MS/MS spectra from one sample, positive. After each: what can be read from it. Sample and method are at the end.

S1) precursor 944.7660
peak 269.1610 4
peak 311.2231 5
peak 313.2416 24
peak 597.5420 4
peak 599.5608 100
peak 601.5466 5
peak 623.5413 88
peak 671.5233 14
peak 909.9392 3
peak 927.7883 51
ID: Best ion formula, uncertain: C61H102NO6+. Elutes at 69.3 min.
Peaks: 671.5233 C42H71O6+ | 599.5608 C37H75O5+

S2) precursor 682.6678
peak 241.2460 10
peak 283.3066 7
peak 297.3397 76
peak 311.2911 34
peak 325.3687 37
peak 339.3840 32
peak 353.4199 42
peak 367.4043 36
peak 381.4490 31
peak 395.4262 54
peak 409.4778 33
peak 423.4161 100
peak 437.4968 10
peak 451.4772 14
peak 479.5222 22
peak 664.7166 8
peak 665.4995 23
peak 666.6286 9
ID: Best ion formula, uncertain: C43H88NO4+. Elutes at 70.7 min.

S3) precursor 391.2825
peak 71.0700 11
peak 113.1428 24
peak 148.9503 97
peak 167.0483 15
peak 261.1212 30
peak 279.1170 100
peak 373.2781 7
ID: Best ion formula, uncertain: C24H39O4+. Some main peaks are unassigned, so the spectrum may be mixed. Elutes at 69.2 min.

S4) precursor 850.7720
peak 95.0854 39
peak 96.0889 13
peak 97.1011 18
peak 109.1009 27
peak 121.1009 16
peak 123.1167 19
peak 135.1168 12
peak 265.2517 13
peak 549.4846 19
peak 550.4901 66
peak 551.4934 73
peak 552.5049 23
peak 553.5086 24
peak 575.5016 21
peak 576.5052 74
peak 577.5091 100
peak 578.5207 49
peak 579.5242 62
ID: Best ion formula, uncertain: C53H102NO6+. The selected precursor is its M+2 isotope peak. Elutes at 70.7 min.

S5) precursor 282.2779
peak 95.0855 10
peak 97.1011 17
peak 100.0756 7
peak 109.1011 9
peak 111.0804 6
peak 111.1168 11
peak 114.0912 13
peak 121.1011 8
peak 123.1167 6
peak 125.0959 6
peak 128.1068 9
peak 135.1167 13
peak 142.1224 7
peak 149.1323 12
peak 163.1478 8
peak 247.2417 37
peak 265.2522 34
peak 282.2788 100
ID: A weak lead: FA 18:1 amide, C18H35NO, [M+H]+. Elutes at 70.1 min.
Peaks: 282.2788 precursor | 265.2522 C18H33O+ (NH3 lost) | 247.2417 C18H31+ (H2O + NH3 lost) | 149.1323 C11H17+ | 142.1224 C8H16NO+ | 135.1167 C10H15+ | 128.1068 C7H14NO+ | 125.0959 C8H13O+ | 123.1167 C9H15+ | 121.1011 C9H13+ | 114.0912 C6H12NO+ | 111.1168 C8H15+ | 111.0804 C7H11O+ | 109.1011 C8H13+ | 100.0756 C5H10NO+ | 97.1011 C7H13+ | 95.0855 C7H11+

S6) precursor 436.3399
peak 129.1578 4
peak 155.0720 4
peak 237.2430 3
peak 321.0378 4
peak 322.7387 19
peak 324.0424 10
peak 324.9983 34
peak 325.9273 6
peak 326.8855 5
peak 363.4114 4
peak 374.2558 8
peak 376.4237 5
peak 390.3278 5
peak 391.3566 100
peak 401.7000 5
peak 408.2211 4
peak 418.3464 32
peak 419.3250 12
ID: Best ion formula, uncertain: C26H46NO4+. Some main peaks are unassigned, so the spectrum may be mixed. Elutes at 69.6 min.

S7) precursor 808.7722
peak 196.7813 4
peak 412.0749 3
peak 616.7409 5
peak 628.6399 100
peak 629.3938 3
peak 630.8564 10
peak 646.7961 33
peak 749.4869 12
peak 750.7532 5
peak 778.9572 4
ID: Best ion formula, uncertain: C51H102NO5+. This scan alone may not settle the call. Elutes at 69.6 min.

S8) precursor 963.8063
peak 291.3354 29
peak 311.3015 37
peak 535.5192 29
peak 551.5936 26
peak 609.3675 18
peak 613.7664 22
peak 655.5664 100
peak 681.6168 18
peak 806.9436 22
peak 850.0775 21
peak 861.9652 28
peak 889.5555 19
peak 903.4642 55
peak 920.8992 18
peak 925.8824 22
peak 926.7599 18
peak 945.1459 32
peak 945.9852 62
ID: Best ion formula, uncertain: C61H107N2O6+. Another ion of the same compound would help confirm this. Elutes at 70.3 min.

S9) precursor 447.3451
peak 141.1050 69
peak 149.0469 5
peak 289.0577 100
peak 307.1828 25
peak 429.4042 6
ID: Best ion formula, uncertain: C28H47O4+. This scan alone may not settle the call. Some main peaks are unassigned, so the spectrum may be mixed. Elutes at 70.1 min.

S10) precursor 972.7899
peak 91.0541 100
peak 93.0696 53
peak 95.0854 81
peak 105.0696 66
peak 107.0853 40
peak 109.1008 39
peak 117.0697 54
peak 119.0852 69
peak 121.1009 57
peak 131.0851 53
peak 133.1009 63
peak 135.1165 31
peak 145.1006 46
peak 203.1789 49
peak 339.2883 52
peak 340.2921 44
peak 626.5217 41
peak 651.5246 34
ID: Low-mass fragments fit 145.1006 C11H13+, 135.1165 C10H15+, 133.1009 C10H13+, 131.0851 C10H11+, 121.1009 C9H13+, 119.0852 C9H11+, 117.0697 C9H9+, 109.1008 C8H13+, 107.0853 C8H11+, 105.0696 C8H9+, 95.0854 C7H11+, 93.0696 C7H9+, 91.0541 C7H7+. No confident formula. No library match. Elutes at 69.5 min.

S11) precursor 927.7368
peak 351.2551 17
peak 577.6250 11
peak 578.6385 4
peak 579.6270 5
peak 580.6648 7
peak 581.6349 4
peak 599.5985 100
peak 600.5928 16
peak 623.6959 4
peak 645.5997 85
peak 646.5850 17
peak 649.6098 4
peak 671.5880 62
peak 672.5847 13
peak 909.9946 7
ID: Best ion formula, uncertain: C59H100NaO6+. Elutes at 70.4 min.
Peaks: 672.5847 C47H76O2+• | 645.5997 C39H81O6+ | 599.5985 C38H79O4+ | 577.6250 C40H81O+

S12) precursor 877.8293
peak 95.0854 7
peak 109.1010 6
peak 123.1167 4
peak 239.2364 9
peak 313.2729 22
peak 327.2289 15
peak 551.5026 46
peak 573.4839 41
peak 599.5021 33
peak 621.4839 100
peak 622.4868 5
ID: Best ion formula, uncertain: C55H109N2O5+. Another ion of the same compound would help confirm this. Elutes at 70.6 min.

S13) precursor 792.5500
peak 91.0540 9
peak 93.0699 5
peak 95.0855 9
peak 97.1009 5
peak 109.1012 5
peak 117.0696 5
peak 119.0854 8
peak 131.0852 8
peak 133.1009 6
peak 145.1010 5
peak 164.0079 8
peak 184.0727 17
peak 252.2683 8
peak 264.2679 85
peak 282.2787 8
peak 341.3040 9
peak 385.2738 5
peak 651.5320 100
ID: Ion formula C45H79NO8P+; adduct and structure open. Class: Glycerophospholipids. Elutes at 70.1 min.
Peaks: 385.2738 C25H37O3+ | 341.3040 C21H41O3+ | 282.2787 C18H36NO+ | 264.2679 C18H34N+ | 252.2683 C17H34N+ | 184.0727 C5H15NO4P+ | 145.1010 C11H13+ | 133.1009 C10H13+ | 131.0852 C10H11+ | 119.0854 C9H11+ | 117.0696 C9H9+ | 109.1012 C8H13+ | 97.1009 C7H13+ | 95.0855 C7H11+ | 93.0699 C7H9+ | 91.0540 C7H7+

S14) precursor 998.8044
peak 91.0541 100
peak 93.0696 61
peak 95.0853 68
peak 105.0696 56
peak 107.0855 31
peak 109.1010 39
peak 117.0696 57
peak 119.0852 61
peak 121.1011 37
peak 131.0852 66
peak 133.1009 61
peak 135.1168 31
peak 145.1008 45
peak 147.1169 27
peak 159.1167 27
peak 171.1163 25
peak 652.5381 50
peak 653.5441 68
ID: Best ion formula, uncertain: C65H106NO6+. Elutes at 70.1 min.

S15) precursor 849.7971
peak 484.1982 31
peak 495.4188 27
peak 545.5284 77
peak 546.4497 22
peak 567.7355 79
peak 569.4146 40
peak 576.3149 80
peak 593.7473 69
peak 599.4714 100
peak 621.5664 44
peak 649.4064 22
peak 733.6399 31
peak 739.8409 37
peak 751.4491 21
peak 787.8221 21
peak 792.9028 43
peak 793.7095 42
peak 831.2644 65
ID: Best ion formula, uncertain: C53H105N2O5+. This scan alone may not settle the call. Elutes at 69.7 min.

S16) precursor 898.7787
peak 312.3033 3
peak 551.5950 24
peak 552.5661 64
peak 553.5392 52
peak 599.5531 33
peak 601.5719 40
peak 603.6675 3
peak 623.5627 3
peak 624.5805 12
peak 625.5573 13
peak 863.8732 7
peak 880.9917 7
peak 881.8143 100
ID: Ion formula C57H104NO6+; adduct and structure open. This scan alone may not settle the call. Elutes at 70.2 min.

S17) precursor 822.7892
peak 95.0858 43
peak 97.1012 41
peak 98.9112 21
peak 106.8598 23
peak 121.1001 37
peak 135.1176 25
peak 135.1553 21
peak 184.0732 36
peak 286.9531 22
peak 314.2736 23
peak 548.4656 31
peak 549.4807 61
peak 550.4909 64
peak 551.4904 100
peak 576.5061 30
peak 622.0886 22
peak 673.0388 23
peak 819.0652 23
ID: Low-mass fragments fit 97.1012 C7H13+, 95.0858 C7H11+. No confident formula. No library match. Elutes at 70.1 min.

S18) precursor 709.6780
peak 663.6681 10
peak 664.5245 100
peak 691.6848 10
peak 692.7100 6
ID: Best ion formula, uncertain: C44H89N2O4+. Another ion of the same compound would help confirm this. Some main peaks are unassigned, so the spectrum may be mixed. Elutes at 70.4 min.

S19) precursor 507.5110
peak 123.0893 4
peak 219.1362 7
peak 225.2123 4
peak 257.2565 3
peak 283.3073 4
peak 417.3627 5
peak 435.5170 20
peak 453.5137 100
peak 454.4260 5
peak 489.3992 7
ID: Best ion formula, uncertain: C34H67O2+. This scan alone may not settle the call. Elutes at 70.8 min.

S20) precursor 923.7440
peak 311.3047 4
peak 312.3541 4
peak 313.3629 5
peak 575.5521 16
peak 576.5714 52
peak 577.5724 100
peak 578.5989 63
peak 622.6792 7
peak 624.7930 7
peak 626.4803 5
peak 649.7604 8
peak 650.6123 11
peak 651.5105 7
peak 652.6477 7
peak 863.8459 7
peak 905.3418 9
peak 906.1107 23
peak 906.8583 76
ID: Best ion formula, uncertain: C57H104KO6+. This scan alone may not settle the call. Elutes at 69.5 min.

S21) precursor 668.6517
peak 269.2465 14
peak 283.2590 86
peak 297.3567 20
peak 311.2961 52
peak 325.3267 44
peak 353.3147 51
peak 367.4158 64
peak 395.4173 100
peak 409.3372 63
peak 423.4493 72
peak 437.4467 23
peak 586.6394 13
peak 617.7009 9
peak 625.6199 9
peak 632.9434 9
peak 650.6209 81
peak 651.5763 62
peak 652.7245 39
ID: Best ion formula, uncertain: C42H86NO4+. Some main peaks are unassigned, so the spectrum may be mixed. Elutes at 70.2 min.

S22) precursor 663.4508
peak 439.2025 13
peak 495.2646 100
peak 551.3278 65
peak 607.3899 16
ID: [M+H]+ of C42H63O4P, probably Tris(2,4-di-tert-butylphenyl)phosphate, CC(C)(C)c1ccc(OP(=O)(Oc2ccc(C(C)(C)C)cc2C(C)(C)C)Oc2ccc(C(C)(C)C)cc2C(C)(C)C)c(C(C)(C)C)c1. Class: Organic phosphoric acids and derivatives. Elutes at 70.0 min.
Ranked candidates for C42H63O4P [M+H]+: Tris(2,4-di-tert-butylphenyl)phosphate, CC(C)(C)c1ccc(OP(=O)(Oc2ccc(C(C)(C)C)cc2C(C)(C)C)Oc2ccc(C(C)(C)C)cc2C(C)(C)C)c(C(C)(C)C)c1 0.80 | tris(3,5-ditert-butylphenyl) phosphate, CC(C)(C)c1cc(OP(=O)(Oc2cc(C(C)(C)C)cc(C(C)(C)C)c2)Oc2cc(C(C)(C)C)cc(C(C)(C)C)c2)cc(C(C)(C)C)c1 0.04 | something else 0.16
Peaks: 607.3899 C38H56O4P+ (C4H8 lost) | 551.3278 C34H48O4P+ | 495.2646 C30H40O4P+ | 439.2025 C26H32O4P+

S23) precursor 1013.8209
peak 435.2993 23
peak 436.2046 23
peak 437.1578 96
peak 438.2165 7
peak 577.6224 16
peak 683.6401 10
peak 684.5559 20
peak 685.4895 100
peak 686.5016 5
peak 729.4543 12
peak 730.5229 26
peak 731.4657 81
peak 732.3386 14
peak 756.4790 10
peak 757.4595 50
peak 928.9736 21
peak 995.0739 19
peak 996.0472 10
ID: Best ion formula, uncertain: C65H109N2O6+. Another ion of the same compound would help confirm this. Elutes at 70.5 min.

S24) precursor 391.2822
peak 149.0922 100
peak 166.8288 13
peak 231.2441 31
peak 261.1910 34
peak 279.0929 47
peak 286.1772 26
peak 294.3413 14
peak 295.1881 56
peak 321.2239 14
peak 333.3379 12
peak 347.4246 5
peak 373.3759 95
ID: Best ion formula, uncertain: C24H39O4+. This scan alone may not settle the call. Some main peaks are unassigned, so the spectrum may be mixed. Elutes at 70.3 min.

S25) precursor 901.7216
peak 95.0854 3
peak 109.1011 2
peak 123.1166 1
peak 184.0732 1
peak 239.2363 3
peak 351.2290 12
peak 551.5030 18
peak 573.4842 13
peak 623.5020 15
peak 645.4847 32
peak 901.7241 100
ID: Best ion formula, uncertain: C57H98NaO6+. Elutes at 70.3 min.
Peaks: 901.7241 precursor | 645.4847 C41H66NaO4+ | 551.5030 C35H67O4+ | 351.2290 C22H32NaO2+ | 239.2363 C16H31O+ | 123.1166 C9H15+ | 109.1011 C8H13+ | 95.0854 C7H11+

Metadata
Organism: Mus musculus
Instrument: LTQ Orbitrap Velos
Preparation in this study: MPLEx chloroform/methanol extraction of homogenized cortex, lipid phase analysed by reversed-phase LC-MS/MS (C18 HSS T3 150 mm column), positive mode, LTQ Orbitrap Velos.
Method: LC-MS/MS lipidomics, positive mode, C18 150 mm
Material: brain cortex
Treatment: West Nile virus E218A mutant
Time: 4 days
Strain: C57BL/6J
Extract: MPLEx chloroform/methanol, lipid phase
Data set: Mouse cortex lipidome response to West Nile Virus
